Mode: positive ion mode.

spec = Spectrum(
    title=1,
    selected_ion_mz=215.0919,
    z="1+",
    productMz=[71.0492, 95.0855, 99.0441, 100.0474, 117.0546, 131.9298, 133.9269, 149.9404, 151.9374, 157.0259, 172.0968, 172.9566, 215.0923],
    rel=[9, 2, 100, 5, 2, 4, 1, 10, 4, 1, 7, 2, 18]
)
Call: Fragments with one fitting formula: 99.0441 C5H7O2+, 71.0492 C4H7O+. Ranked ion formulas (unconfirmed): C10H15O5+, score 0.19. Eluted at 2.6 min.

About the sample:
Source: Baboon
Acquired on: Q Exactive
Study design: Untargeted LC-MS/MS profiling of baboon blood samples run in positive mode with a pooled QC.
Preparation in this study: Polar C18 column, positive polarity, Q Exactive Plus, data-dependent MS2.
Method: Polar C18, positive polarity, Q Exactive Plus, ddMS2
Material: blood
Data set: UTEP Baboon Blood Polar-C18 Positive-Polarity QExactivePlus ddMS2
